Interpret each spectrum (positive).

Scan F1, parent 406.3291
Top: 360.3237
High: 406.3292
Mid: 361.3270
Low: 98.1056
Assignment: Best ion formula, uncertain: C23H45NNaO3+. (p = 0.52). tR 5.3 min.
Structure candidates for C23H45NO3 [M+Na]+, most likely first: Serinolamide A, CCCCCCCCCCCCCC=CCCC(=O)N(C)C(CO)COC (0.26); something else (0.74)
Peaks: 406.3292: C23H45NNaO3+ (precursor); 360.3237: C22H43NNaO+ loss of CH2O2

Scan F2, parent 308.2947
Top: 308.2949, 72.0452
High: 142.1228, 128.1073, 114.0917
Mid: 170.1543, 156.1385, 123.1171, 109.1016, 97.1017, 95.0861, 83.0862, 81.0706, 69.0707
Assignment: A weak lead: FA 18:2 amide of dimethylamine, C20H37NO, [M+H]+. (p = 0.61). tR 5.3 min.
Peaks: 308.2949: C20H38NO+ (precursor); 170.1543: C10H20NO+ loss of C10H18; 156.1385: C9H18NO+ loss of C11H20; 142.1228: C8H16NO+ loss of C12H22; 128.1073: C7H14NO+ loss of C13H24; 114.0917: C6H12NO+ loss of C14H26; 109.1016: C8H13+ loss of C12H25NO; 97.1017: C7H13+; 95.0861: C7H11+; 83.0862: C6H11+; 81.0706: C6H9+; 72.0452: C3H6NO+; 69.0707: C5H9+

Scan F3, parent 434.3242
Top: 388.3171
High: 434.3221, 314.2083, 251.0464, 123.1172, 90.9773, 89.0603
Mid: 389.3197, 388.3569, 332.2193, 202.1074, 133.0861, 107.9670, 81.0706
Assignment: By mass alone: 89.0603 C4H9O2+, 81.0706 C6H9+. No confident formula. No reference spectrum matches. tR 5.4 min.

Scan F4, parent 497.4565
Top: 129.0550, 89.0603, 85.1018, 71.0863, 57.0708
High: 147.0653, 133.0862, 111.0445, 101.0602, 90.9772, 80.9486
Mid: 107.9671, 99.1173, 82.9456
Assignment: By mass alone: 133.0862 C6H13O3+, 129.0550 C6H9O3+, 111.0445 C6H7O2+, 101.0602 C5H9O2+, 99.1173 C7H15+, 89.0603 C4H9O2+, 85.1018 C6H13+, 71.0863 C5H11+, 57.0708 C4H9+. No confident formula. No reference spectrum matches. tR 5.6 min.

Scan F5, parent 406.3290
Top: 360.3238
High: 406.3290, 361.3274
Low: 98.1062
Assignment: Best ion formula, uncertain: C23H45NNaO3+. (p = 0.52). tR 5.7 min.
Structure candidates for C23H45NO3 [M+Na]+, most likely first: Serinolamide A, CCCCCCCCCCCCCC=CCCC(=O)N(C)C(CO)COC (0.26); something else (0.74)
Peaks: 406.3290: C23H45NNaO3+ (precursor); 360.3238: C22H43NNaO+ loss of CH2O2

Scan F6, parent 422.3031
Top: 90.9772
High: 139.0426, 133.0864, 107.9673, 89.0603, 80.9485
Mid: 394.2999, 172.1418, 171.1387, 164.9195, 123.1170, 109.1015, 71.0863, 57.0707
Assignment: By mass alone: 171.1387 C10H19O2+, 133.0864 C6H13O3+, 109.1015 C8H13+, 89.0603 C4H9O2+, 71.0863 C5H11+, 57.0707 C4H9+. No confident formula. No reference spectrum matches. tR 5.1 min.

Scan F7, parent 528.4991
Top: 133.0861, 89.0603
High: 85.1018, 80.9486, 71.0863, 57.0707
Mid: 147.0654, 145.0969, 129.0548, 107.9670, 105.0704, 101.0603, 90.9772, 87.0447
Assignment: Best ion formula, uncertain: C32H66NO4+. This ion alone may not settle the call. (p = 0.90). tR 5.6 min.
Peaks: 147.0654: C6H11O4+; 129.0548: C6H9O3+; 105.0704: C8H9+; 101.0603: C5H9O2+; 87.0447: C4H7O2+; 85.1018: C6H13+; 71.0863: C5H11+; 57.0707: C4H9+

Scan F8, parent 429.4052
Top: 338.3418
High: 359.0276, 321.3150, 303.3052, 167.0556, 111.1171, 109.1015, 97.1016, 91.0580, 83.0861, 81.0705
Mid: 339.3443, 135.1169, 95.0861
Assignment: Best ion formula, uncertain: C25H53N2O3+. A better scan would help confirm this. (p = 0.76). tR 5.4 min.
Peaks: 338.3418: C22H44NO+ loss of C3H9NO2; 321.3150: C22H41O+ loss of C3H12N2O2; 303.3052: C22H39+ loss of C3H14N2O3; 135.1169: C10H15+; 111.1171: C8H15+; 109.1015: C8H13+; 97.1016: C7H13+; 95.0861: C7H11+; 83.0861: C6H11+; 81.0705: C6H9+

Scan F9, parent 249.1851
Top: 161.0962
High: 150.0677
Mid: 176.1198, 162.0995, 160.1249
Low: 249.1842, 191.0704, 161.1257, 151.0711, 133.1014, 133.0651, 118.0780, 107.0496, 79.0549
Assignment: Ion C16H25O2+, likely [M+H]+ of C16H24O2; structure open. (p = 0.86). tR 5.6 min.
Peaks: 249.1842: C16H25O2+ (precursor); 161.0962: C11H13O+ loss of C5H12O; 150.0677: C9H10O2+•

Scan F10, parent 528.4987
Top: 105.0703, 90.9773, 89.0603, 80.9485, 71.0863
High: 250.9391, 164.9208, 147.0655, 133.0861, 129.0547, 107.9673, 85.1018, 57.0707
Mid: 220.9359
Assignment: Best ion formula, uncertain: C32H66NO4+. This ion alone may not settle the call. (p = 0.90). tR 5.1 min.
Peaks: 147.0655: C6H11O4+; 129.0547: C6H9O3+; 105.0703: C8H9+; 85.1018: C6H13+; 71.0863: C5H11+; 57.0707: C4H9+

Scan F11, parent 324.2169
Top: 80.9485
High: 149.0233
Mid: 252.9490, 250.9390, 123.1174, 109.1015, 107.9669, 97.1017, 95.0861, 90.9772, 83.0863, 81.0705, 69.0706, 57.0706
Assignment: Best ion formula, uncertain: C18H30NO4+. (p = 0.60). tR 5.3 min.
Peaks: 149.0233: C8H5O3+ loss of C10H25NO; 109.1015: C8H13+; 97.1017: C7H13+; 95.0861: C7H11+; 83.0863: C6H11+; 81.0705: C6H9+; 69.0706: C5H9+; 57.0706: C4H9+

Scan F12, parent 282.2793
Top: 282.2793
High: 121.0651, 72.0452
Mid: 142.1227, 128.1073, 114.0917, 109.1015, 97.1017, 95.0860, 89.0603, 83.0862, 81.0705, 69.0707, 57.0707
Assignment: The ion is C18H36NO+. (p = 0.92). tR 5.1 min.
Peaks: 282.2793: C18H36NO+ (precursor); 142.1227: C8H16NO+ loss of C10H20; 128.1073: C7H14NO+ loss of C11H22; 114.0917: C6H12NO+ loss of C12H24; 109.1015: C8H13+ loss of C10H23NO; 97.1017: C7H13+ loss of C11H23NO; 95.0860: C7H11+ loss of C11H25NO; 83.0862: C6H11+ loss of C12H25NO; 81.0705: C6H9+; 72.0452: C3H6NO+; 69.0707: C5H9+; 57.0707: C4H9+

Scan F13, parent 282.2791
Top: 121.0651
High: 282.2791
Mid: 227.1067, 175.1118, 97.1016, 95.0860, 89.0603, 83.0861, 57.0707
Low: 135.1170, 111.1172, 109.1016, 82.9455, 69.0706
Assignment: The ion is C18H36NO+. A better scan would help confirm this. tR 5.3 min.

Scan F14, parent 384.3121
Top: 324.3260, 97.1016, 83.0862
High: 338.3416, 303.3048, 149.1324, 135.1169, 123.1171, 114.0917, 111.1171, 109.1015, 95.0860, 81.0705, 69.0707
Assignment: By mass alone: 149.1324 C11H17+, 135.1169 C10H15+, 114.0917 C6H12NO+, 111.1171 C8H15+, 109.1015 C8H13+, 97.1016 C7H13+, 95.0860 C7H11+, 83.0862 C6H11+, 81.0705 C6H9+, 69.0707 C5H9+. Formula candidates: C22H42NO4+ (score 0.39, explains 86%). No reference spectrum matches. tR 5.7 min.

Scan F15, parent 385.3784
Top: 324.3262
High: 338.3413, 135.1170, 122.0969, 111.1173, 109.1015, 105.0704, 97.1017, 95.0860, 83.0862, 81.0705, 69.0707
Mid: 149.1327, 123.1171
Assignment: Formula candidates: C23H49N2O2+ (score 0.55, explains 91%). If right, neutral C23H48N2O2, [M+H]+. Assuming C23H49N2O2+: peaks explained: 324.3262 C21H42NO+, 149.1327 C11H17+, 135.1170 C10H15+, 122.0969 C8H12N+, 111.1173 C8H15+, 109.1015 C8H13+, 105.0704 C8H9+, 97.1017 C7H13+, 95.0860 C7H11+, 83.0862 C6H11+, 81.0705 C6H9+, 69.0707 C5H9+. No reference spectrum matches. tR 5.6 min.

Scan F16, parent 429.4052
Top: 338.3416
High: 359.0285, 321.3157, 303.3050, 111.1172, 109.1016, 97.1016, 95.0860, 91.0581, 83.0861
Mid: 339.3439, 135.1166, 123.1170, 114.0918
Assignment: Best ion formula, uncertain: C25H53N2O3+. A better scan would help confirm this. (p = 0.76). tR 5.6 min.
Peaks: 338.3416: C22H44NO+ loss of C3H9NO2; 321.3157: C22H41O+ loss of C3H12N2O2; 303.3050: C22H39+ loss of C3H14N2O3; 135.1166: C10H15+; 114.0918: C6H12NO+; 111.1172: C8H15+; 109.1016: C8H13+; 97.1016: C7H13+; 95.0860: C7H11+; 83.0861: C6H11+

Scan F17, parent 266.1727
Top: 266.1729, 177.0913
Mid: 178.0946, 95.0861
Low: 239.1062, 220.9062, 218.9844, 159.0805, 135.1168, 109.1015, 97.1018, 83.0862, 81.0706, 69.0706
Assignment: Best ion formula, uncertain: C13H25NNaO3+. This ion alone may not settle the call. Much of the strong signal is not assigned to this ion. tR 5.2 min.

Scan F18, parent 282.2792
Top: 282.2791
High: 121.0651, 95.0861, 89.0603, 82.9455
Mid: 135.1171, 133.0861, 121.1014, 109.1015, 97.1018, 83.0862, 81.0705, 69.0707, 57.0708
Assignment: The ion is C18H36NO+. (p = 0.97). tR 5.6 min.
Peaks: 282.2791: C18H36NO+ (precursor); 135.1171: C10H15+ loss of C8H21NO; 121.1014: C9H13+ loss of C9H23NO; 109.1015: C8H13+ loss of C10H23NO; 97.1018: C7H13+ loss of C11H23NO; 95.0861: C7H11+ loss of C11H25NO; 83.0862: C6H11+ loss of C12H25NO; 81.0705: C6H9+; 69.0707: C5H9+; 57.0708: C4H9+

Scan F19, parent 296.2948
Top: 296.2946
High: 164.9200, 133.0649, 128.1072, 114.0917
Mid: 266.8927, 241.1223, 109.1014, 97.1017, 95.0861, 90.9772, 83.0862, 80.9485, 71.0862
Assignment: The ion is C19H38NO+. (p = 0.92). tR 5.6 min.
Peaks: 296.2946: C19H38NO+ (precursor); 128.1072: C7H14NO+ loss of C12H24; 114.0917: C6H12NO+ loss of C13H26; 109.1014: C8H13+ loss of C11H25NO; 97.1017: C7H13+ loss of C12H25NO; 95.0861: C7H11+; 83.0862: C6H11+; 71.0862: C5H11+

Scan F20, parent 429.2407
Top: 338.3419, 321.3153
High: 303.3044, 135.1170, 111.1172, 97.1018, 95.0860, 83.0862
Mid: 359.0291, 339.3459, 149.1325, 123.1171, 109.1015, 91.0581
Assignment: By mass alone: 149.1325 C11H17+, 135.1170 C10H15+, 111.1172 C8H15+, 109.1015 C8H13+, 97.1018 C7H13+, 95.0860 C7H11+, 83.0862 C6H11+. No confident formula. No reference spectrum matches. tR 5.6 min.

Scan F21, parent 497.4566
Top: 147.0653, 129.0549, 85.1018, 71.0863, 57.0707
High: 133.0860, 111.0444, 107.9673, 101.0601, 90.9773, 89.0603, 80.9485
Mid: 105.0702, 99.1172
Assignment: By mass alone: 129.0549 C6H9O3+, 111.0444 C6H7O2+, 105.0702 C8H9+, 101.0601 C5H9O2+, 99.1172 C7H15+, 89.0603 C4H9O2+, 85.1018 C6H13+, 71.0863 C5H11+, 57.0707 C4H9+. No confident formula. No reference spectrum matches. tR 5.3 min.

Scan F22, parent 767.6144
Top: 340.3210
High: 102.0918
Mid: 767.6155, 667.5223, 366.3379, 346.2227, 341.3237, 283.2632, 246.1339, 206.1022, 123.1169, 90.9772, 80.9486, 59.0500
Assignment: Best ion formula, uncertain: C44H83N2O8+. (p = 0.56). tR 5.7 min.
Peaks: 767.6155: C44H83N2O8+ (precursor); 366.3379: C23H44NO2+; 346.2227: C17H32NO6+; 340.3210: C21H42NO2+; 283.2632: C18H35O2+; 246.1339: C11H20NO5+; 206.1022: C8H16NO5+; 102.0918: C5H12NO+; 59.0500: C3H7O+

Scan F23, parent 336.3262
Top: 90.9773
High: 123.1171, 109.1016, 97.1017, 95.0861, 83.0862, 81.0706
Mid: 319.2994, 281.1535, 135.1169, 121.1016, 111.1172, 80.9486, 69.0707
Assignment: Best ion formula, uncertain: C22H42NO+. (p = 0.72). tR 5.3 min.
Peaks: 319.2994: C22H39O+ loss of NH3; 135.1169: C10H15+; 121.1016: C9H13+; 111.1172: C8H15+; 109.1016: C8H13+; 97.1017: C7H13+; 95.0861: C7H11+; 83.0862: C6H11+; 81.0706: C6H9+; 69.0707: C5H9+

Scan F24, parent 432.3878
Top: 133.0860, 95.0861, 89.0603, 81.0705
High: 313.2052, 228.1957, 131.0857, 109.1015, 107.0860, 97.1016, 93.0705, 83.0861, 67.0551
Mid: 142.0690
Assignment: By mass alone: 131.0857 C10H11+, 109.1015 C8H13+, 107.0860 C8H11+, 97.1016 C7H13+, 95.0861 C7H11+, 93.0705 C7H9+, 89.0603 C4H9O2+, 83.0861 C6H11+, 81.0705 C6H9+, 67.0551 C5H7+. No confident formula. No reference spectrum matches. tR 5.2 min.

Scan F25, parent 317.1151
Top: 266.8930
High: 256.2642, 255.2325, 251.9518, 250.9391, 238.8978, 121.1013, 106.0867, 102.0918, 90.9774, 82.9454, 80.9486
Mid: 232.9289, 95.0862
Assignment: By mass alone: 121.1013 C9H13+, 106.0867 C4H12NO2+, 102.0918 C5H12NO+, 95.0862 C7H11+. No confident formula. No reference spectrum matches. tR 5.6 min.

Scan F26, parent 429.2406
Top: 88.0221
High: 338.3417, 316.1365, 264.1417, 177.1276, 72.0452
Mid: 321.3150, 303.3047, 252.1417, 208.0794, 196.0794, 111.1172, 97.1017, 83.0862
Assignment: By mass alone: 111.1172 C8H15+, 97.1017 C7H13+, 83.0862 C6H11+, 72.0452 C3H6NO+. No confident formula. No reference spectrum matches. tR 5.1 min.

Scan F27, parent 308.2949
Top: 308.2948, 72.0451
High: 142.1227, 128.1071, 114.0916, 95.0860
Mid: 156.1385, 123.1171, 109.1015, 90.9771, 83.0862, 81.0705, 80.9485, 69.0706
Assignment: A weak lead: FA 18:2 amide of dimethylamine, C20H37NO, [M+H]+. (p = 0.60). tR 5.6 min.
Peaks: 308.2948: C20H38NO+ (precursor); 156.1385: C9H18NO+ loss of C11H20; 142.1227: C8H16NO+ loss of C12H22; 128.1071: C7H14NO+ loss of C13H24; 114.0916: C6H12NO+ loss of C14H26; 109.1015: C8H13+ loss of C12H25NO; 95.0860: C7H11+; 83.0862: C6H11+; 81.0705: C6H9+; 72.0451: C3H6NO+; 69.0706: C5H9+

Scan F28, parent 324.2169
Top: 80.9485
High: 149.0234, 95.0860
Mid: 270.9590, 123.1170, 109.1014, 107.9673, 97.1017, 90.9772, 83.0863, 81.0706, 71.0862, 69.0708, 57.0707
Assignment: Best ion formula, uncertain: C18H30NO4+. (p = 0.60). tR 5.5 min.
Peaks: 149.0234: C8H5O3+ loss of C10H25NO; 109.1014: C8H13+; 97.1017: C7H13+; 95.0860: C7H11+; 83.0863: C6H11+; 81.0706: C6H9+; 71.0862: C5H11+; 69.0708: C5H9+; 57.0707: C4H9+

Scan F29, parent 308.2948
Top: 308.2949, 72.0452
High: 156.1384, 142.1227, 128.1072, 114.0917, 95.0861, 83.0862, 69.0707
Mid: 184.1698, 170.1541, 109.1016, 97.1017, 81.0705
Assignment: A weak lead: FA 18:2 amide of dimethylamine, C20H37NO, [M+H]+. (p = 0.61). tR 5.1 min.
Peaks: 308.2949: C20H38NO+ (precursor); 184.1698: C11H22NO+ loss of C9H16; 170.1541: C10H20NO+ loss of C10H18; 156.1384: C9H18NO+ loss of C11H20; 142.1227: C8H16NO+ loss of C12H22; 128.1072: C7H14NO+ loss of C13H24; 114.0917: C6H12NO+ loss of C14H26; 109.1016: C8H13+ loss of C12H25NO; 97.1017: C7H13+; 95.0861: C7H11+; 83.0862: C6H11+; 81.0705: C6H9+; 72.0452: C3H6NO+; 69.0707: C5H9+

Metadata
Organism: Mus musculus
MS platform: Q Exactive Plus
Study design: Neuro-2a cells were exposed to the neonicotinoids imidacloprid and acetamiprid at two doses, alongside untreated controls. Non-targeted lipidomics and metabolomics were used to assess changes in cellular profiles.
Treatment: imidacloprid
Strain: Neuro-2a
Material: cells
Title: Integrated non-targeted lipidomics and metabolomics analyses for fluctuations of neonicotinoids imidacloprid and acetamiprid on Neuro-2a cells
